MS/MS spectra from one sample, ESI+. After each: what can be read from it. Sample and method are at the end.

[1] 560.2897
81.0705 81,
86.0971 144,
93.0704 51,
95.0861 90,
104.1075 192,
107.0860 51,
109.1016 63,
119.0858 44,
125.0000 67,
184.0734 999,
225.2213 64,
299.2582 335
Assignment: Small ions: 109.1016 C8H13+, 107.0860 C8H11+, 104.1075 C5H14NO+, 95.0861 C7H11+, 93.0704 C7H9+, 86.0971 C5H12N+, 81.0705 C6H9+. Often a marker: 104.1075 (choline); isomers are possible. No formula scored well. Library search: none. Elutes at 10.1 min.

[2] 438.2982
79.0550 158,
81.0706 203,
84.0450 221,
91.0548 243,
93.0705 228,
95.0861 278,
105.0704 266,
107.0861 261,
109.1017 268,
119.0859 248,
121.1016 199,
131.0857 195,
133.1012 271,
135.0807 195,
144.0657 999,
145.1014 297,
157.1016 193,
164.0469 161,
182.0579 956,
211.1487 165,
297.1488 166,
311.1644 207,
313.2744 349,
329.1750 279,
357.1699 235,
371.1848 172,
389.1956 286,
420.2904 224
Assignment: Likely formula C21H44NO6P ([M+H]+, ion C21H45NO6P+). A better scan would help confirm this. Elutes at 10.2 min.
Fragment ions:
- 420.2904 C21H43NO5P+ (H2O lost)
- 313.2744 C19H37O3+
- 211.1487 C16H19+
- 182.0579 C5H13NO4P+
- 164.0469 C5H11NO3P+
- 157.1016 C12H13+
- 145.1014 C11H13+
- 144.0657 C6H10NO3+
- 135.0807 C9H11O+
- 133.1012 C10H13+
- 131.0857 C10H11+
- 121.1016 C9H13+
- 119.0859 C9H11+
- 109.1017 C8H13+
- 107.0861 C8H11+
- 105.0704 C8H9+
- 95.0861 C7H11+
- 93.0705 C7H9+
- 91.0548 C7H7+
- 84.0450 C4H6NO+
- 81.0706 C6H9+
- 79.0550 C6H7+

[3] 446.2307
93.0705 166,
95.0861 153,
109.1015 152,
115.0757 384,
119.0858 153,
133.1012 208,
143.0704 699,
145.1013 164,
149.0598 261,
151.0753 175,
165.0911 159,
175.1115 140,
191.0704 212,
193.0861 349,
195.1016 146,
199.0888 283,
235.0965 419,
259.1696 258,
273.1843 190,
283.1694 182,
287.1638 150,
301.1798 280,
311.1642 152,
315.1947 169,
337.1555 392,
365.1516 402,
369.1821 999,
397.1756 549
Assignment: Small ions: 145.1013 C11H13+, 143.0704 C7H11O3+, 133.1012 C10H13+, 119.0858 C9H11+, 115.0757 C6H11O2+, 109.1015 C8H13+, 95.0861 C7H11+, 93.0705 C7H9+. No formula scored well. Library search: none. Elutes at 10.2 min.

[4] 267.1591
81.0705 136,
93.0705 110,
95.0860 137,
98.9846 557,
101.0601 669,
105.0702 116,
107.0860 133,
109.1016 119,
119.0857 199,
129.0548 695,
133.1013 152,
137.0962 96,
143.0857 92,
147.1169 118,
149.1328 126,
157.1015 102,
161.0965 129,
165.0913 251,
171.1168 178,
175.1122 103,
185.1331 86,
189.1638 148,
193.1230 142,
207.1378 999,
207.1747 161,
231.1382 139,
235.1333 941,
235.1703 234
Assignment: Likely formula C15H22O4 ([M+H]+, ion C15H23O4+). Elutes at 10.2 min.
Fragment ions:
- 235.1333 C14H19O3+ (CH4O lost)
- 231.1382 C15H19O2+ (2 H2O lost)
- 207.1378 C13H19O2+ (C2H4O2 lost)
- 193.1230 C12H17O2+ (C3H6O2 lost)
- 189.1638 C14H21+ (CH2O4 lost)
- 185.1331 C14H17+ (CH6O4 lost)
- 175.1122 C12H15O+ (C3H8O3 lost)
- 171.1168 C13H15+ (C2H8O4 lost)
- 165.0913 C10H13O2+
- 161.0965 C11H13O+
- 157.1015 C12H13+
- 149.1328 C11H17+
- 147.1169 C11H15+
- 143.0857 C11H11+
- 137.0962 C9H13O+
- 133.1013 C10H13+
- 129.0548 C6H9O3+
- 119.0857 C9H11+
- 109.1016 C8H13+
- 107.0860 C8H11+
- 105.0702 C8H9+
- 101.0601 C5H9O2+
- 95.0860 C7H11+
- 93.0705 C7H9+
- 81.0705 C6H9+

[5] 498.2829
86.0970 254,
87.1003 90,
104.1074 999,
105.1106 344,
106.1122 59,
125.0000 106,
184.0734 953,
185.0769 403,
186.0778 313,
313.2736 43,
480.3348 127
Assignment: A weak lead: LPS 16:0, C22H44NO9P, [M+H]+. A better scan would help confirm this. Elutes at 10.2 min.
Fragment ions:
- 313.2736 C19H37O3+
- 184.0734 C5H15NO4P+
- 125.0000 C2H6O4P+
- 104.1074 C5H14NO+
- 86.0970 C5H12N+

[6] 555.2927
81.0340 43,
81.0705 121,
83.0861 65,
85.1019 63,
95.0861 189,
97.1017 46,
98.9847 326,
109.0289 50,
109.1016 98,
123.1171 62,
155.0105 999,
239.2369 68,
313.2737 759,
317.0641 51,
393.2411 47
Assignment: Probably LPI 16:0, C25H49O12P, as [M+H-H2O]+. Elutes at 10.2 min.
Fragment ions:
- 393.2411 C19H38O6P+
- 317.0641 C9H18O10P+
- 313.2737 C19H37O3+
- 239.2369 C16H31O+
- 155.0105 C3H8O5P+
- 123.1171 C9H15+
- 109.1016 C8H13+
- 109.0289 C6H5O2+
- 98.9847 H4O4P+
- 97.1017 C7H13+
- 95.0861 C7H11+
- 85.1019 C6H13+
- 83.0861 C6H11+
- 81.0705 C6H9+
- 81.0340 C5H5O+

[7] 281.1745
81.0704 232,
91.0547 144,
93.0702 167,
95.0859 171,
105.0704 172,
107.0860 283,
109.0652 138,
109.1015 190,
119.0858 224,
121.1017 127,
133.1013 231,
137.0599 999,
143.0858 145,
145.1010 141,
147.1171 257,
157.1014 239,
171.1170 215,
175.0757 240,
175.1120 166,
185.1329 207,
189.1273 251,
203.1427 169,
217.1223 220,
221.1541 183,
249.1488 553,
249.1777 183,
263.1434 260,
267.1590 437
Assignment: Likely formula C16H24O4 ([M+H]+, ion C16H25O4+). Elutes at 10.2 min.
Fragment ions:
- 267.1590 C15H23O4+ (CH2 lost)
- 249.1488 C15H21O3+ (CH4O lost)
- 221.1541 C14H21O2+ (C2H4O2 lost)
- 217.1223 C14H17O2+ (C2H8O2 lost)
- 203.1427 C14H19O+ (C2H6O3 lost)
- 189.1273 C13H17O+ (C3H8O3 lost)
- 185.1329 C14H17+ (C2H8O4 lost)
- 175.1120 C12H15O+
- 171.1170 C13H15+
- 147.1171 C11H15+
- 145.1010 C11H13+
- 143.0858 C11H11+
- 137.0599 C8H9O2+
- 133.1013 C10H13+
- 121.1017 C9H13+
- 119.0858 C9H11+
- 109.1015 C8H13+
- 109.0652 C7H9O+
- 107.0860 C8H11+
- 105.0704 C8H9+
- 95.0859 C7H11+
- 93.0702 C7H9+
- 91.0547 C7H7+
- 81.0704 C6H9+

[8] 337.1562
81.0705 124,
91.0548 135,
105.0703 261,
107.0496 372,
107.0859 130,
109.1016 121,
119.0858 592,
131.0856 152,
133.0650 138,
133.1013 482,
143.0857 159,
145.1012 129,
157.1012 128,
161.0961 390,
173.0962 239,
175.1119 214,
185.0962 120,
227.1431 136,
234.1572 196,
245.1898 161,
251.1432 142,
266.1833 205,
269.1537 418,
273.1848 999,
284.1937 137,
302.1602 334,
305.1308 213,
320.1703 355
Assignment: Mass differences fit CH4O to 305.1308. Small ions: 157.1012 C12H13+, 145.1012 C11H13+, 143.0857 C11H11+, 133.1013 C10H13+, 131.0856 C10H11+, 119.0858 C9H11+, 109.1016 C8H13+, 107.0859 C8H11+, 107.0496 C7H7O+, 105.0703 C8H9+, 91.0548 C7H7+, 81.0705 C6H9+. Candidate ion formulas, none certain: C18H26O4P+ (77% of fragment height). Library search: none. Elutes at 10.3 min.

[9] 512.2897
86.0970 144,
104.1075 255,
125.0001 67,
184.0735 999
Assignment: Small ions: 104.1075 C5H14NO+, 86.0970 C5H12N+. Often a marker: 104.1075 (choline); isomers are possible. No formula scored well. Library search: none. Elutes at 10.3 min.

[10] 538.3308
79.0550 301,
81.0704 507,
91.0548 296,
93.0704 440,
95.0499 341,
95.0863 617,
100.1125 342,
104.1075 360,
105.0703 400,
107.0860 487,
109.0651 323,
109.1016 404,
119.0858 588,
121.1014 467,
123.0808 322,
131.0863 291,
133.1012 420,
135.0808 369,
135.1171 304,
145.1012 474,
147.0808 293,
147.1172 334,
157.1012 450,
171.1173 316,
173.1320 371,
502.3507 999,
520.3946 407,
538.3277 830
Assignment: Small ions: 171.1173 C13H15+, 157.1012 C12H13+, 147.1172 C11H15+, 145.1012 C11H13+, 135.1171 C10H15+, 135.0808 C9H11O+, 133.1012 C10H13+, 131.0863 C10H11+, 123.0808 C8H11O+, 121.1014 C9H13+, 119.0858 C9H11+, 109.1016 C8H13+, 109.0651 C7H9O+, 107.0860 C8H11+, 105.0703 C8H9+, 104.1075 C5H14NO+, 100.1125 C6H14N+, 95.0863 C7H11+, 95.0499 C6H7O+, 93.0704 C7H9+, 91.0548 C7H7+, 81.0704 C6H9+, 79.0550 C6H7+. Often a marker: 104.1075 (choline), 91.0548 (benzyl or tropylium); isomers are possible. No formula scored well. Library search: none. Elutes at 10.3 min.

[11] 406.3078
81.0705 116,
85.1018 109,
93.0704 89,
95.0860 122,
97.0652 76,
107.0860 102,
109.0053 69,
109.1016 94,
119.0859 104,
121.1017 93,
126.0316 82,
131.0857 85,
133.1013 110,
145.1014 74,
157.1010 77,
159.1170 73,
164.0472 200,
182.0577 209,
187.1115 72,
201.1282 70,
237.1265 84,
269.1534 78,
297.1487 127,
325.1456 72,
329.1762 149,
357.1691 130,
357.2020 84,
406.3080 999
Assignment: Ion formula probably C21H45NO4P+. This ion alone may not settle the call. Elutes at 10.3 min.
Fragment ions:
- 406.3080 C21H45NO4P+ (precursor)
- 237.1265 C10H22O4P+
- 201.1282 C14H17O+
- 187.1115 C13H15O+
- 182.0577 C5H13NO4P+
- 164.0472 C5H11NO3P+
- 159.1170 C12H15+
- 157.1010 C12H13+
- 145.1014 C11H13+
- 133.1013 C10H13+
- 131.0857 C10H11+
- 126.0316 C2H9NO3P+
- 121.1017 C9H13+
- 119.0859 C9H11+
- 109.1016 C8H13+
- 109.0053 C2H6O3P+
- 107.0860 C8H11+
- 97.0652 C6H9O+
- 95.0860 C7H11+
- 93.0704 C7H9+
- 85.1018 C6H13+
- 81.0705 C6H9+

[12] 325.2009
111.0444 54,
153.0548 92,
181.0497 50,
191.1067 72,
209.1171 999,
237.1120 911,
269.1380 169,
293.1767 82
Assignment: Likely formula C18H28O5 ([M+H]+, ion C18H29O5+). Elutes at 10.3 min.
Fragment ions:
- 293.1767 C17H25O4+ (CH4O lost)
- 269.1380 C14H21O5+ (C4H8 lost)
- 237.1120 C13H17O4+ (C5H12O lost)
- 209.1171 C12H17O3+
- 191.1067 C12H15O2+
- 181.0497 C9H9O4+
- 153.0548 C8H9O3+
- 111.0444 C6H7O2+

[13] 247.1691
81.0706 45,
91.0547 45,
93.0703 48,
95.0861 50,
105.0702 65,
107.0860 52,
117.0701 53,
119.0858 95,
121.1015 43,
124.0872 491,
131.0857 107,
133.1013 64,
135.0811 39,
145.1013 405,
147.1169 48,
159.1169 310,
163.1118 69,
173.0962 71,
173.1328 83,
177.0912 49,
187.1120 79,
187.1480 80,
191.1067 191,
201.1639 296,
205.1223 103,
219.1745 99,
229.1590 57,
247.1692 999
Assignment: Composition C16H23O2+; not identified further. Elutes at 10.3 min.
Fragment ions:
- 247.1692 C16H23O2+ (precursor)
- 229.1590 C16H21O+ (H2O lost)
- 219.1745 C15H23O+ (CO lost)
- 205.1223 C13H17O2+ (C3H6 lost)
- 201.1639 C15H21+ (CH2O2 lost)
- 191.1067 C12H15O2+ (C4H8 lost)
- 187.1480 C14H19+ (C2H4O2 lost)
- 187.1120 C13H15O+ (C3H8O lost)
- 177.0912 C11H13O2+ (C5H10 lost)
- 173.1328 C13H17+ (C3H6O2 lost)
- 173.0962 C12H13O+ (C4H10O lost)
- 163.1118 C11H15O+ (C5H8O lost)
- 159.1169 C12H15+ (C4H8O2 lost)
- 147.1169 C11H15+
- 145.1013 C11H13+
- 135.0811 C9H11O+
- 133.1013 C10H13+
- 131.0857 C10H11+
- 121.1015 C9H13+
- 119.0858 C9H11+
- 117.0701 C9H9+
- 107.0860 C8H11+
- 105.0702 C8H9+
- 95.0861 C7H11+
- 93.0703 C7H9+
- 91.0547 C7H7+
- 81.0706 C6H9+

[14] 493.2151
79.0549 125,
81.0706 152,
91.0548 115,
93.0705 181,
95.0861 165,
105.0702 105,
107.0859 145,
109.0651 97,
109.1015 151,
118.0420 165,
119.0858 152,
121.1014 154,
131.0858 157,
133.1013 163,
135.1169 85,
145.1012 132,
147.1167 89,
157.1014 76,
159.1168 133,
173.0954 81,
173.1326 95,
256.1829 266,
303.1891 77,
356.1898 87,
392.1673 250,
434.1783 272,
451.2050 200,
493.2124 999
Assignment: Mass differences fit C2H2O to 451.2050. Small ions: 173.1326 C13H17+, 159.1168 C12H15+, 157.1014 C12H13+, 147.1167 C11H15+, 145.1012 C11H13+, 135.1169 C10H15+, 133.1013 C10H13+, 131.0858 C10H11+, 121.1014 C9H13+, 119.0858 C9H11+, 109.1015 C8H13+, 109.0651 C7H9O+, 107.0859 C8H11+, 105.0702 C8H9+, 95.0861 C7H11+, 93.0705 C7H9+, 91.0548 C7H7+, 81.0706 C6H9+, 79.0549 C6H7+. Often a marker: 91.0548 (benzyl or tropylium); isomers are possible. Candidate ion formulas, none certain: C28H33N2O4S+ (100% of fragment height). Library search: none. Elutes at 10.4 min.

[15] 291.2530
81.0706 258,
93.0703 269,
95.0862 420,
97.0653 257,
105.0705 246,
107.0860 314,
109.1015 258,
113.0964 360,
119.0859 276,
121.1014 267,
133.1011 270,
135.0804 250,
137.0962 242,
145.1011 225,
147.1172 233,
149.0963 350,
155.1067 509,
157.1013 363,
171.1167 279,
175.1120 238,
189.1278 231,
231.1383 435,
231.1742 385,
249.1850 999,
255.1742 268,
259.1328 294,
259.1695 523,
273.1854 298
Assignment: Composition C16H35O4+; not identified further. A better scan would help confirm this. Elutes at 10.4 min.

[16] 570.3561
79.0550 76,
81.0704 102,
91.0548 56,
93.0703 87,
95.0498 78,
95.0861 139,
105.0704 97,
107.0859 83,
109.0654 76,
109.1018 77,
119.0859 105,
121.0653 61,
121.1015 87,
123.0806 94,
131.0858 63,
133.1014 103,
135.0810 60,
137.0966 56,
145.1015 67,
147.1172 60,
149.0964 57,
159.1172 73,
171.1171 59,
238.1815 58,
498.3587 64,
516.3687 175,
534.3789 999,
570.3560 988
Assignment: Ion formula probably C30H53NO7P+. A better scan would help confirm this. Elutes at 10.4 min.

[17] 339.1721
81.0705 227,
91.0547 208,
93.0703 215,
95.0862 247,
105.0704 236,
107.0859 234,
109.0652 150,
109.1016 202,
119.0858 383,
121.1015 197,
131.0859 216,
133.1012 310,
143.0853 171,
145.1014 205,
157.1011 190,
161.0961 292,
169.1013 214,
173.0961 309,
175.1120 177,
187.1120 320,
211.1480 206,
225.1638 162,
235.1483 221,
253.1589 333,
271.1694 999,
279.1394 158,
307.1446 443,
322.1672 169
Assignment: Small ions: 169.1013 C13H13+, 157.1011 C12H13+, 145.1014 C11H13+, 133.1012 C10H13+, 131.0859 C10H11+, 121.1015 C9H13+, 119.0858 C9H11+, 109.1016 C8H13+, 109.0652 C7H9O+, 107.0859 C8H11+, 105.0704 C8H9+, 95.0862 C7H11+, 93.0703 C7H9+, 91.0547 C7H7+, 81.0705 C6H9+. Often a marker: 91.0547 (benzyl or tropylium); isomers are possible. No formula scored well. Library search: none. Elutes at 10.4 min.

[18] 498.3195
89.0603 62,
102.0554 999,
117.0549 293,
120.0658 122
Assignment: Ion formula probably C23H49NO8P+. This ion alone may not settle the call. Elutes at 10.4 min.
Fragment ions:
- 120.0658 C4H10NO3+
- 117.0549 C5H9O3+
- 102.0554 C4H8NO2+
- 89.0603 C4H9O2+

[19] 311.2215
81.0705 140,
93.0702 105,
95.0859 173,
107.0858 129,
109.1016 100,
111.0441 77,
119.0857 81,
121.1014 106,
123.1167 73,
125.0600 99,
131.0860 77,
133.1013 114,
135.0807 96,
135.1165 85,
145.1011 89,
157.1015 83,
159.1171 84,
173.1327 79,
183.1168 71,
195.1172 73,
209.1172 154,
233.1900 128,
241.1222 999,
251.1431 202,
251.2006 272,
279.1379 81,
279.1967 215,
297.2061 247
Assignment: Composition C18H31O4+; not identified further. Elutes at 10.5 min.
Fragment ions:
- 297.2061 C17H29O4+ (CH2 lost)
- 279.1967 C17H27O3+ (CH4O lost)
- 251.2006 C16H27O2+ (C2H4O2 lost)
- 233.1900 C16H25O+ (C2H6O3 lost)
- 209.1172 C12H17O3+
- 195.1172 C15H15+
- 159.1171 C12H15+
- 157.1015 C12H13+
- 145.1011 C11H13+
- 135.1165 C10H15+
- 135.0807 C9H11O+
- 133.1013 C10H13+
- 131.0860 C10H11+
- 125.0600 C7H9O2+
- 123.1167 C9H15+
- 121.1014 C9H13+
- 119.0857 C9H11+
- 111.0441 C6H7O2+
- 109.1016 C8H13+
- 107.0858 C8H11+
- 95.0859 C7H11+
- 93.0702 C7H9+
- 81.0705 C6H9+

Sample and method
Source given for the study: environmental samples
MS platform: Q Exactive
Study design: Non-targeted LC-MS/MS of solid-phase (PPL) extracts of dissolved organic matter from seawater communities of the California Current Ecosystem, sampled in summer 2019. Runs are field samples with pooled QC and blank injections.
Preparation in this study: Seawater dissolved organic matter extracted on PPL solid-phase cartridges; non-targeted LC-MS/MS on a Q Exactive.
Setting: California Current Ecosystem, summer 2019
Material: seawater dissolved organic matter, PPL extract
Extract: PPL solid-phase extraction
Dataset: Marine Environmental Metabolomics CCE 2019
